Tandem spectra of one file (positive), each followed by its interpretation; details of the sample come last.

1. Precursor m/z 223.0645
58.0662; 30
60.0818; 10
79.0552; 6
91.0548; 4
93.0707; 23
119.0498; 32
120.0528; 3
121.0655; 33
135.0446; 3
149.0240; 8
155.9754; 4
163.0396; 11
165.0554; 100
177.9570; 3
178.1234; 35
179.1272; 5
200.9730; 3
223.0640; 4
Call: Fragments with one fitting formula: 121.0655 C8H9O+, 93.0707 C7H9+, 79.0552 C6H7+. No formula scored well. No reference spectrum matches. RT 0.1 min.

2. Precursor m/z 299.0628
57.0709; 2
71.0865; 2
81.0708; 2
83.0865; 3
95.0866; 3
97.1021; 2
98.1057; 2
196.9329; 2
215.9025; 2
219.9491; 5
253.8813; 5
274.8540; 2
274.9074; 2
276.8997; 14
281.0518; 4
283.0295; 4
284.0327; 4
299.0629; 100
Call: Neutral losses: H2O to 281.0518. Fragments with one fitting formula: 97.1021 C7H13+, 95.0866 C7H11+, 83.0865 C6H11+, 81.0708 C6H9+, 71.0865 C5H11+. No formula scored well. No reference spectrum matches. RT 0.1 min.

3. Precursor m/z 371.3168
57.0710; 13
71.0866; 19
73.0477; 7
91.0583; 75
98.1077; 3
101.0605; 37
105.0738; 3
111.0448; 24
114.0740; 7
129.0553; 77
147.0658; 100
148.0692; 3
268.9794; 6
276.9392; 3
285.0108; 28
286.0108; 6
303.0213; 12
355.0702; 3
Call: [M+H]+ of C22H42O4; probably Di(2-ethylhexyl) adipate, CCCCC(CC)COC(=O)CCCCC(=O)OCC(CC)CCCC or a near isomer. RT 0.1 min.
Assigned peaks: 147.0658 C6H11O4+; 129.0553 C6H9O3+; 111.0448 C6H7O2+; 101.0605 C5H9O2+; 71.0866 C5H11+; 57.0710 C4H9+
Chance of each structure for C22H42O4 [M+H]+: 36% Di(2-ethylhexyl) adipate, CCCCC(CC)COC(=O)CCCCC(=O)OCC(CC)CCCC; 7% Dioctyl adipate, CCCCCCCCOC(=O)CCCCC(=O)OCCCCCCCC; 57% something else

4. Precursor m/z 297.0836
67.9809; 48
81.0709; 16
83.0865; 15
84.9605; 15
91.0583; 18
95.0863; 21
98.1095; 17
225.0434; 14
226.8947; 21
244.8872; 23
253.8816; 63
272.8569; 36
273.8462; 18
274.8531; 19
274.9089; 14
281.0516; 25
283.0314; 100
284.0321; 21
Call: Fragments with one fitting formula: 95.0863 C7H11+, 83.0865 C6H11+, 81.0709 C6H9+. No formula scored well. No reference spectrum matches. RT 0.1 min.

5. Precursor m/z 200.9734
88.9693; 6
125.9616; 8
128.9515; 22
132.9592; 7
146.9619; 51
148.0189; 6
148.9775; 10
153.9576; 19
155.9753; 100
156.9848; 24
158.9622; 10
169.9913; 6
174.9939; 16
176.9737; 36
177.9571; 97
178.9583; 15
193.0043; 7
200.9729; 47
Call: Likely inorganic or metal-containing ion. RT 0.1 min.

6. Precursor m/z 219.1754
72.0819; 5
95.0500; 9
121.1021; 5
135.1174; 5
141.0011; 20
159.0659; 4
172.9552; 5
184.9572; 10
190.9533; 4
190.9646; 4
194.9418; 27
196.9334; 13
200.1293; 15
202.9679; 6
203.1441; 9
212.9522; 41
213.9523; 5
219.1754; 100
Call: Best ion formula, uncertain: C15H23O+. Much of the strong signal is not assigned to this ion. RT 0.2 min.

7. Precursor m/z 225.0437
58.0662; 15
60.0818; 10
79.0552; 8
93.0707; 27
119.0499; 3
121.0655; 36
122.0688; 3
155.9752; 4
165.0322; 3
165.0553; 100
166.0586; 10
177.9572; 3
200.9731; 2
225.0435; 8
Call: Fragments with one fitting formula: 121.0655 C8H9O+, 93.0707 C7H9+, 79.0552 C6H7+. No formula scored well. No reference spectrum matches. RT 0.2 min.

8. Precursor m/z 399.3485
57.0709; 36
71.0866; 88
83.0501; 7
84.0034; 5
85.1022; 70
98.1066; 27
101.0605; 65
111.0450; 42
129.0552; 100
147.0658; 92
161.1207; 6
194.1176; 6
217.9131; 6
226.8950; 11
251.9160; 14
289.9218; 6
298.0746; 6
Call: Ion C24H47O4+, likely [M+H]+ of C24H46O4; structure open. Likely class: Fatty Acyls. RT 0.2 min.
Assigned peaks: 147.0658 C6H11O4+; 129.0552 C6H9O3+; 111.0450 C6H7O2+; 101.0605 C5H9O2+; 85.1022 C6H13+; 83.0501 C5H7O+; 71.0866 C5H11+; 57.0709 C4H9+
Chance of each structure for C24H46O4 [M+H]+: 16% bis(7-methyloctyl) hexanedioate, CC(C)CCCCCCOC(=O)CCCCC(=O)OCCCCCCC(C)C; 3% dinonyl hexanedioate, CCCCCCCCCOC(=O)CCCCC(=O)OCCCCCCCCC; 81% something else

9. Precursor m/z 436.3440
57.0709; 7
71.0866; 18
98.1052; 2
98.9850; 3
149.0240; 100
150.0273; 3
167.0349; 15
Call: Ion C26H46NO4+, likely [M+NH4]+ of C26H42O4; structure open. Likely class: Benzene and substituted derivatives. RT 0.3 min.
Assigned peaks: 167.0349 C8H7O4+; 149.0240 C8H5O3+; 71.0866 C5H11+; 57.0709 C4H9+
Chance of each structure for C26H42O4 [M+NH4]+: 11% Dinonyl phthalate, CCCCCCCCCOC(=O)c1ccccc1C(=O)OCCCCCCCCC; 5% Octyl decyl phthalate, CCCCCCCCCCOC(=O)c1ccccc1C(=O)OCCCCCCCC; 4% 1-O-heptyl 2-O-undecyl benzene-1,2-dicarboxylate, CCCCCCCCCCCOC(=O)c1ccccc1C(=O)OCCCCCCC; 3% bis(2-ethylheptyl) benzene-1,2-dicarboxylate, CCCCCC(CC)COC(=O)c1ccccc1C(=O)OCC(CC)CCCCC; 77% something else

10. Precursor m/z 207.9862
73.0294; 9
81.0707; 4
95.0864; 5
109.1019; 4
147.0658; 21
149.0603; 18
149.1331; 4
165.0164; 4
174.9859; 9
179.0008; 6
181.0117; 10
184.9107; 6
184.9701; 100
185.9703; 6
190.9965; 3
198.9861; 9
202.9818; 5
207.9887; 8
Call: No formula scored well. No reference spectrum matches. RT 0.3 min.

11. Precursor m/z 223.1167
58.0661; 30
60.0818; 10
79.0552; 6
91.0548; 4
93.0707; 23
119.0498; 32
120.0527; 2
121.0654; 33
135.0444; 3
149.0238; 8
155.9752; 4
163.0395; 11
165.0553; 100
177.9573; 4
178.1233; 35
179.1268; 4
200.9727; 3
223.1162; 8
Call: The ion is C12H16NO3+. The selected precursor is its M+1 isotope peak. RT 0.4 min.

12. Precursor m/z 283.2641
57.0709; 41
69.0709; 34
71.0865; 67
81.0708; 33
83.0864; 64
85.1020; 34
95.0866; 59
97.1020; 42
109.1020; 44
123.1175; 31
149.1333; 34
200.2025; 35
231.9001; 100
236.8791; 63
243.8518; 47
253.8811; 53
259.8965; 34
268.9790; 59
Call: Best ion formula, uncertain: C18H35O2+. RT 0.4 min.

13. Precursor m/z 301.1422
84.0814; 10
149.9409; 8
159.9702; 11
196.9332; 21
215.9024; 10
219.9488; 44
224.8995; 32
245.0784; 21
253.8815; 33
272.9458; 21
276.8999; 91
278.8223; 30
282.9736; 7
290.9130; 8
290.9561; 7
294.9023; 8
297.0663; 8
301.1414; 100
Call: Fragments with one fitting formula: 84.0814 C5H10N+. No formula scored well. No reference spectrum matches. RT 0.5 min.

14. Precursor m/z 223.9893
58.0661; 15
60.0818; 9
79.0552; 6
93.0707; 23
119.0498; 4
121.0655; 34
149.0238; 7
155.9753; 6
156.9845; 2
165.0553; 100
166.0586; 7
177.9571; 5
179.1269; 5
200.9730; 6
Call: No formula scored well. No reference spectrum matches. RT 0.5 min.

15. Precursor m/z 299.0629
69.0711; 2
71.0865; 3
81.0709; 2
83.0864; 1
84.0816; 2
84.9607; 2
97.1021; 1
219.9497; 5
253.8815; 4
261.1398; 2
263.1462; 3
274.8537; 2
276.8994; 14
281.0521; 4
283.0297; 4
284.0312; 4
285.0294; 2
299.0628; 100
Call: Neutral losses: H2O to 281.0521. Fragments with one fitting formula: 97.1021 C7H13+, 84.0816 C5H10N+, 83.0864 C6H11+, 81.0709 C6H9+, 71.0865 C5H11+. Often a marker: 84.0816 (lysine or pipecolate immonium); isomers are possible. No formula scored well. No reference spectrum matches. RT 0.5 min.

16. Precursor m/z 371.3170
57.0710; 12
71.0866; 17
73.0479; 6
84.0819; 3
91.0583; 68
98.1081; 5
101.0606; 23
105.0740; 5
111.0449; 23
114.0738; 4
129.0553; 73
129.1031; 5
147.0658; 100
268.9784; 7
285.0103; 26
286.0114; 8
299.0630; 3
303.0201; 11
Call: [M+H]+ of C22H42O4; probably Di(2-ethylhexyl) adipate, CCCCC(CC)COC(=O)CCCCC(=O)OCC(CC)CCCC or a near isomer. Likely class: Fatty Acyls. RT 0.5 min.
Assigned peaks: 147.0658 C6H11O4+; 129.0553 C6H9O3+; 111.0449 C6H7O2+; 101.0606 C5H9O2+; 71.0866 C5H11+; 57.0710 C4H9+
Chance of each structure for C22H42O4 [M+H]+: 36% Di(2-ethylhexyl) adipate, CCCCC(CC)COC(=O)CCCCC(=O)OCC(CC)CCCC; 7% Dioctyl adipate, CCCCCCCCOC(=O)CCCCC(=O)OCCCCCCCC; 57% something else

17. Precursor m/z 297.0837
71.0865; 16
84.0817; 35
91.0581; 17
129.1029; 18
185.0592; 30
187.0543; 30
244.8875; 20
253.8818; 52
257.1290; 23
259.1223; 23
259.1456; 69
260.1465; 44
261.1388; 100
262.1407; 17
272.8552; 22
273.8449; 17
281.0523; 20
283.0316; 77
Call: Fragments with one fitting formula: 129.1029 C6H13N2O+, 84.0817 C5H10N+, 71.0865 C5H11+. Often a marker: 84.0817 (lysine or pipecolate immonium); isomers are possible. No formula scored well. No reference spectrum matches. RT 0.5 min.

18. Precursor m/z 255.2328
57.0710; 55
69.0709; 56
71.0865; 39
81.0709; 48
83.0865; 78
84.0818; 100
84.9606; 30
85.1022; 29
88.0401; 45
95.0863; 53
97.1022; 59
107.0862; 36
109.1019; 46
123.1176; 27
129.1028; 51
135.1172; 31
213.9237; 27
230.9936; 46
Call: Fragments with one fitting formula: 123.1176 C9H15+, 109.1019 C8H13+, 97.1022 C7H13+, 95.0863 C7H11+, 85.1022 C6H13+, 83.0865 C6H11+, 81.0709 C6H9+, 71.0865 C5H11+. No formula scored well. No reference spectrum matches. RT 0.5 min.

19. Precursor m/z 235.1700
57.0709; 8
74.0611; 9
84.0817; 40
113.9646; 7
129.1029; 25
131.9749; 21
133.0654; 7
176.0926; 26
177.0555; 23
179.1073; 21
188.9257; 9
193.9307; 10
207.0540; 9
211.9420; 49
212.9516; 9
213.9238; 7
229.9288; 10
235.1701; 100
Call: Neutral losses: C4H8 to 179.1073. Fragments with one fitting formula: 84.0817 C5H10N+. Often a marker: 84.0817 (lysine or pipecolate immonium); isomers are possible. No formula scored well. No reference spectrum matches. RT 0.5 min.

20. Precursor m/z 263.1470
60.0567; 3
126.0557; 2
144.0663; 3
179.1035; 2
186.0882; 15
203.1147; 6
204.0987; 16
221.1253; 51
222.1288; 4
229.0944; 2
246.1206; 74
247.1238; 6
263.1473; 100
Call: [M+H]+ of C8H18N6O4; best candidate, uncertain: Streptidine, NC(N)=NC1C(O)C(O)C(O)C(N=C(N)N)C1O. RT 0.5 min.
Assigned peaks: 263.1473 C8H19N6O4+ (precursor); 246.1206 C8H16N5O4+ loss of NH3; 221.1253 C7H17N4O4+ loss of CH2N2; 204.0987 C7H14N3O4+ loss of CH5N3; 203.1147 C7H15N4O3+ loss of CH4N2O; 186.0882 C7H12N3O3+ loss of CH7N3O
Chance of each structure for C8H18N6O4 [M+H]+: 54% Streptidine, NC(N)=NC1C(O)C(O)C(O)C(N=C(N)N)C1O; 5% NN=CNC1C(O)C(O)C(O)C(N=C(N)N)C1O; 41% something else

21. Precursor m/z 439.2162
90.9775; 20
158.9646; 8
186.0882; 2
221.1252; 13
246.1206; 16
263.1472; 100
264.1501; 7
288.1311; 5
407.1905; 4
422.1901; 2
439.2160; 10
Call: Ion C15H31N6O9+, likely [M+H]+ of C15H30N6O9; structure open. RT 0.5 min.
Assigned peaks: 439.2160 C15H31N6O9+ (precursor); 407.1905 C14H27N6O8+ loss of CH4O; 263.1472 C8H19N6O4+; 246.1206 C8H16N5O4+; 221.1252 C7H17N4O4+

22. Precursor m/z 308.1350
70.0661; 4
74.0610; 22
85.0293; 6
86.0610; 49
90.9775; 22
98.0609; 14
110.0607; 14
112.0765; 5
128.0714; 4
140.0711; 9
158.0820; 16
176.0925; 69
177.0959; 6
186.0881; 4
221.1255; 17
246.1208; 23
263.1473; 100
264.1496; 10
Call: Best ion formula, uncertain: C12H22NO8+. The call may need more than this one scan. RT 0.6 min.
Assigned peaks: 176.0925 C7H14NO4+; 158.0820 C7H12NO3+; 140.0711 C7H10NO2+; 112.0765 C6H10NO+; 110.0607 C6H8NO+; 98.0609 C5H8NO+; 86.0610 C4H8NO+; 85.0293 C4H5O2+; 74.0610 C3H8NO+; 70.0661 C4H8N+

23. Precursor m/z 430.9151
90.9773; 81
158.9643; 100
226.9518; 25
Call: Likely salt cluster ion: C6H6O12Na7+. RT 0.6 min.

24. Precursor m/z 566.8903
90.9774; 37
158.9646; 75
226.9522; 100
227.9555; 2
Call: Likely inorganic or metal-containing ion. RT 0.6 min.

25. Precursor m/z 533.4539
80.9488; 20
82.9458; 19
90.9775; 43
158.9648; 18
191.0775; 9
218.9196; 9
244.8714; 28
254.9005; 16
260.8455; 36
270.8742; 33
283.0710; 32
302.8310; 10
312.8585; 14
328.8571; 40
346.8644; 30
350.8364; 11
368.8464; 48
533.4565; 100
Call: Best ion formula, uncertain: C32H62NaO4+. Another ion of the same compound would help confirm this. Much of the strong signal is not assigned to this ion. RT 0.6 min.

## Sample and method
Species: Mus musculus
MS platform: Q Exactive Plus
Sample: strain: Neuro-2a; dose: 0; material: cells; treatment: untreated control
Study: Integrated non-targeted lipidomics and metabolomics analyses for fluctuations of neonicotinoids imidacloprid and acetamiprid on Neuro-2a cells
Keywords: imidacloprid, acetamiprid, Neuro-2a cells, lipidomics, metabolomics
